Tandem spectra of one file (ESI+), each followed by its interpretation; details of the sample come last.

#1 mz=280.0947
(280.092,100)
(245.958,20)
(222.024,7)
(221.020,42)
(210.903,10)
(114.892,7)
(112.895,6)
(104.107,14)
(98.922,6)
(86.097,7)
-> [M+Na]+ of C8H20NO6P; a weak lead is Glycero-3-phosphocholine, C[N+](C)(C)CCOP(=O)([O-])OCC(O)CO or something close to it. It comes off at 16 s.

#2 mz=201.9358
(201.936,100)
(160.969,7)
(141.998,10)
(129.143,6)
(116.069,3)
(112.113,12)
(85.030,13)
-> No confident formula. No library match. It comes off at 17 s.

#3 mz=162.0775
(162.078,100) <C6H12NO4+ (precursor)>
(160.193,3)
(145.044,9)
(144.065,6)
(139.024,3)
(130.051,27) <C5H8NO3+ (loss of CH4O)>
(121.014,2)
(116.072,31) <C5H10NO2+ (loss of CH2O2)>
(84.045,13) <C4H6NO+ (loss of C2H6O3)>
(76.024,2)
-> C6H12NO4+; most likely C6H11NO4 as [M+H]+. No structure assigned. Likely class: Carboxylic acids and derivatives. This scan alone may not settle the call. It comes off at 23 s.
Candidates for C6H11NO4 [M+H]+, with the chance of each: Glutamic acid gamma methyl ester, COC(=O)CCC(N)C(=O)O 25%; something else 75%

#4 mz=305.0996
(231.045,23)
(179.052,17)
(177.036,13)
(158.046,17) <C6H8NO4+>
(148.062,100) <C5H10NO4+>
(132.103,49) <C6H14NO2+>
(132.078,19)
(130.051,70) <C5H8NO3+>
(88.040,13) <C3H6NO2+>
(84.044,34)
-> Likely spaglumic acid, CC(=O)NC(CC(=O)O)C(=O)NC(CCC(=O)O)C(=O)O or a close isomer (C11H16N2O8, [M+H]+). It comes off at 25 s.
Candidates for C11H16N2O8 [M+H]+, with the chance of each: spaglumic acid, CC(=O)NC(CC(=O)O)C(=O)NC(CCC(=O)O)C(=O)O 22%; CC(=O)NC(CC(=O)NC(CCC(=O)O)C(=O)O)C(=O)O 13%; CC(=O)OC(=O)C(N)CCC(=O)OC(=O)C(N)CC(=O)O 4%; something else 61%

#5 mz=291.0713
(291.072,59) <C10H12N4NaO5+ (precursor)>
(274.100,7)
(209.094,6)
(208.977,10)
(207.102,7)
(181.171,10)
(160.037,8)
(159.029,100) <C5H4N4NaO+>
(149.123,7)
(116.016,7)
-> Likely Inosine, O=c1nc[nH]c2c1ncn2C1OC(CO)C(O)C1O (C10H12N4O5, [M+Na]+). Likely class: Purine nucleosides. This ion alone may not settle the call. It comes off at 36 s.

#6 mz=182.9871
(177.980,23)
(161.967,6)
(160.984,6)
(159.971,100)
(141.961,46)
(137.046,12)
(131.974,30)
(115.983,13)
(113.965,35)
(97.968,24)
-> Reads as inorganic or metal-containing ion. It comes off at 37 s.

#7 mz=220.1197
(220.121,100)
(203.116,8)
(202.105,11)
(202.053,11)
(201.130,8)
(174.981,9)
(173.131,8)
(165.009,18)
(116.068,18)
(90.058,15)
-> Best ion formula, uncertain: C9H18NO5+. This scan alone may not settle the call. It comes off at 44 s.

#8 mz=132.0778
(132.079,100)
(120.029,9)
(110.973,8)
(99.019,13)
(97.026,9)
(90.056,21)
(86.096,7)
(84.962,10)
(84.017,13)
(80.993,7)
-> [M+H]+ of C4H9N3O2; best candidate, uncertain: Creatine, CN(CC(=O)O)C(=N)N. It comes off at 53 s.

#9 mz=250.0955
(250.096,91) <C10H12N5O3+ (precursor)>
(248.079,10)
(239.042,13)
(206.992,11)
(166.091,14)
(162.971,8)
(136.062,100) <C5H6N5+>
(120.079,10)
(104.055,9)
(94.071,21)
-> Best ion formula, uncertain: C10H12N5O3+. This scan alone may not settle the call. It comes off at 92 s.
Candidates for C10H11N5O3 [M+H]+, with the chance of each: Nc1ncnc2c1ncn2C1OC(CO)C=C1O 7%; Nc1ncnc2c1ncn2C1C=C(O)C(CO)O1 (in silico) 4%; something else 89%

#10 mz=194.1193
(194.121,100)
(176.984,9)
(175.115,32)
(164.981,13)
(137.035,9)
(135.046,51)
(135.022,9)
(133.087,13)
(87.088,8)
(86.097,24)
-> Losses from the precursor: C3H9N to 135.046. Fragments with one fitting formula: 86.097 C5H12N+. No confident formula. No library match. It comes off at 94 s.

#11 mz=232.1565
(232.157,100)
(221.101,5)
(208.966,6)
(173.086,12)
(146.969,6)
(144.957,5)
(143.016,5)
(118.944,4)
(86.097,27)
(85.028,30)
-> The ion is C11H22NO4+. This scan alone may not settle the call. It comes off at 97 s.

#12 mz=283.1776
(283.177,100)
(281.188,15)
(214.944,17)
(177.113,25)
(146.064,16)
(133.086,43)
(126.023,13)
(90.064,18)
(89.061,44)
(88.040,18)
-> Fragments with one fitting formula: 89.061 C4H9O2+, 88.040 C3H6NO2+. Ranked ion formulas (unconfirmed): C13H23N4O3+ (58% of fragment height). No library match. It comes off at 107 s.

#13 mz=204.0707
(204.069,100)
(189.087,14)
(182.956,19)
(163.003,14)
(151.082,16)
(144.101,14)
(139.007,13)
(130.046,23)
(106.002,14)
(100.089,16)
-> No confident formula. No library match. It comes off at 108 s.

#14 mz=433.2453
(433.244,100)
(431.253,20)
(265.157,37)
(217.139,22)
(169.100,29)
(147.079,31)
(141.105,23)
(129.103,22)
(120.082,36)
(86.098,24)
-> Fragments with one fitting formula: 120.082 C8H10N+, 86.098 C5H12N+. No confident formula. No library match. It comes off at 120 s.

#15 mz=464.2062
(462.286,21)
(446.193,18)
(396.741,13)
(308.094,100) <C10H18N3O6S+>
(179.052,29)
(162.025,12) <C5H8NO3S+>
(139.113,39) <C9H15O+>
(130.051,10) <C5H8NO3+>
(120.080,11)
(86.098,10) <C5H12N+>
-> [M+H]+ of C19H33N3O8S; a weak lead is 4-hydroxynonenal glutathione, CCCCCC(O)C(CC=O)SCC(NC(=O)CCC(N)C(=O)O)C(=O)NCC(=O)O or something close to it. Likely class: Carboxylic acids and derivatives. It comes off at 122 s.
Candidates for C19H33N3O8S [M+H]+, with the chance of each: GSHNA, CCCCCC1OC(O)CC1SCC(NC(=O)CCC(N)C(=O)O)C(=O)NCC(=O)O 30%; 4-hydroxynonenal glutathione, CCCCCC(O)C(CC=O)SCC(NC(=O)CCC(N)C(=O)O)C(=O)NCC(=O)O 30%; something else 40%

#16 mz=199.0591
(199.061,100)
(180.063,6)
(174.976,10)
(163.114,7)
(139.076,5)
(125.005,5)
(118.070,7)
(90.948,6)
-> The ion is C9H11O5+. This scan alone may not settle the call. It comes off at 122 s.

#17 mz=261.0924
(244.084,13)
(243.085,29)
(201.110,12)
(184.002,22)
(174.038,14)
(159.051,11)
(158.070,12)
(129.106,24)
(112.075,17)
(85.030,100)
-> Losses from the precursor: H2O to 243.085. Fragments with one fitting formula: 85.030 C4H5O2+. No confident formula. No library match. It comes off at 124 s.

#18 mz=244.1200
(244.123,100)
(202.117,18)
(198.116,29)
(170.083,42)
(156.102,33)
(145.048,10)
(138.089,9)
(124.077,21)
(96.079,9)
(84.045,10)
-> Losses from the precursor: CH2O2 to 198.116. Fragments with one fitting formula: 84.045 C4H6NO+. No confident formula. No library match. It comes off at 128 s.

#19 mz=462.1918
(462.192,100) <C19H32N3O8S+ (precursor)>
(333.153,24) <C14H25N2O5S+>
(230.159,10) <C12H24NOS+>
(230.131,9) <C13H16N3O+>
(179.048,11) <C8H7N2O3+>
(177.035,70)
(162.024,17) <C5H8NO3S+>
(149.040,7)
(131.045,13) <C4H7N2O3+>
(130.051,24) <C5H8NO3+>
-> Best ion formula, uncertain: C19H32N3O8S+. Likely class: Carboxylic acids and derivatives. It comes off at 132 s.

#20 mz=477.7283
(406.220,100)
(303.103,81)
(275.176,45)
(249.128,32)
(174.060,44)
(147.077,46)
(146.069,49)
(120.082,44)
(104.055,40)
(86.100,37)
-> Fragments with one fitting formula: 120.082 C8H10N+. No confident formula. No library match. It comes off at 133 s.

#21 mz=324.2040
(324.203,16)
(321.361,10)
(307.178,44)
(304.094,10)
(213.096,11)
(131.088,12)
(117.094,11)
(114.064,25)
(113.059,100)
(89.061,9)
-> Losses from the precursor: NH3 to 307.178. Fragments with one fitting formula: 131.088 C10H11+, 89.061 C4H9O2+. Ranked ion formulas (unconfirmed): C14H30NO7+ (47% of fragment height). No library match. It comes off at 136 s.

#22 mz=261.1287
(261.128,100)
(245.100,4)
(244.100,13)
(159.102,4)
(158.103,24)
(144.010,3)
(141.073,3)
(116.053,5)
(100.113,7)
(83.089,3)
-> C11H21N2O3S+; most likely C11H20N2O3S as [M+H]+. No structure assigned. It comes off at 136 s.

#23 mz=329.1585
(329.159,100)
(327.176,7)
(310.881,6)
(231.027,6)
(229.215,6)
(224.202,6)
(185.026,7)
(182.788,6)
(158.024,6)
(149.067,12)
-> No confident formula. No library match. It comes off at 136 s.

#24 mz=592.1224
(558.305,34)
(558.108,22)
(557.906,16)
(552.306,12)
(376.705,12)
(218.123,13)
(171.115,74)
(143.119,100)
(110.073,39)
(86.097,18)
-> Fragments with one fitting formula: 86.097 C5H12N+. No confident formula. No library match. It comes off at 148 s.

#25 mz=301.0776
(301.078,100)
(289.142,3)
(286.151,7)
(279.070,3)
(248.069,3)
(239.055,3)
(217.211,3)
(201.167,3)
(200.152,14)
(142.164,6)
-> Best ion formula, uncertain: C18H15NaOP+. This ion alone may not settle the call. It comes off at 175 s.

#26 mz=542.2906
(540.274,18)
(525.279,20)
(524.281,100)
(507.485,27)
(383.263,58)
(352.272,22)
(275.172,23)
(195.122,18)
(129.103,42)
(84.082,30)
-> Losses from the precursor: H2O to 524.281. Fragments with one fitting formula: 84.082 C5H10N+. Ranked ion formulas (unconfirmed): C26H44N3O7S+ (69% of fragment height). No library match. It comes off at 178 s.

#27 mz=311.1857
(311.185,32) <C17H27O5+ (precursor)>
(309.161,16)
(309.134,20)
(293.218,14)
(256.130,15)
(255.127,37)
(237.115,97) <C13H17O4+ (loss of C4H10O)>
(210.120,32)
(209.120,100) <C12H17O3+>
(153.056,17) <C8H9O3+>
-> Best ion formula, uncertain: C17H27O5+. It comes off at 188 s.

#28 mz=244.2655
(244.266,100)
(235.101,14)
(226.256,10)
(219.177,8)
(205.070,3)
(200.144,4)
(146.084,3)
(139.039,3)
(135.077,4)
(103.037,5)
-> Best ion formula, uncertain: C15H34NO+. This scan alone may not settle the call. It comes off at 191 s.

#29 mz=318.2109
(318.210,30) <C16H32NO3S+ (precursor)>
(316.325,16)
(316.291,13)
(301.217,15)
(301.167,14)
(300.201,100) <C16H30NO2S+ (loss of H2O)>
(256.257,17)
(254.203,14)
(196.208,19) <C13H26N+>
(149.061,17) <C9H9O2+>
-> Best ion formula, uncertain: C16H32NO3S+. This scan alone may not settle the call. It comes off at 197 s.

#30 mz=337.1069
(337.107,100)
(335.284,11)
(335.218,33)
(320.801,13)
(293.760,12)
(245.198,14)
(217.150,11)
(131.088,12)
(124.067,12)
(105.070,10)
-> No confident formula. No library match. It comes off at 197 s.

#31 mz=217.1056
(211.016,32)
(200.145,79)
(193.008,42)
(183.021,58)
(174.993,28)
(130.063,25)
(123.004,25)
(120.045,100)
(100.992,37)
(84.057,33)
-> No confident formula. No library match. It comes off at 200 s.

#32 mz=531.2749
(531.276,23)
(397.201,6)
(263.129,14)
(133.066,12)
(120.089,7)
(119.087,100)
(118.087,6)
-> Ranked ion formulas (unconfirmed): C29H40KN4O3+ (100% of fragment height). If right, neutral C29H40N4O3, [M+K]+. Under C29H40KN4O3+: main product ions: 397.201 C20H30KN4O2+, 133.066 C9H9O+, 119.087 C9H11+, 118.087 C5H12NO2+. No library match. It comes off at 203 s.

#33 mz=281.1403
(281.137,16)
(247.831,9)
(207.107,9)
(157.092,8)
(147.070,21)
(135.082,100) <C9H11O+>
(129.067,9)
(91.049,8)
(91.035,9)
(85.030,17) <C4H5O2+>
-> The ion is C15H21O5+. This scan alone may not settle the call. It comes off at 203 s.
Candidates for C15H22O6 [M+H-H2O]+, with the chance of each: Cc1ccc(C2OC(CO)C(O)C(C(O)CO)O2)cc1C 9%; Cc1ccc(C2OCC(O)C(C(O)C(O)CO)O2)cc1C 5%; something else 86%

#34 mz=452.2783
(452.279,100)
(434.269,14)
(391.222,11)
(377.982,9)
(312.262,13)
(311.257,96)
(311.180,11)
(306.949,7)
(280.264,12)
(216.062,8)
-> The ion is C21H43NO7P+. It comes off at 213 s.

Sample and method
Source: Mus musculus
Mass spectrometer: Bruker impact HD (Q-TOF)
Time: embryonic day 17.5
Material: maternal brain
Study: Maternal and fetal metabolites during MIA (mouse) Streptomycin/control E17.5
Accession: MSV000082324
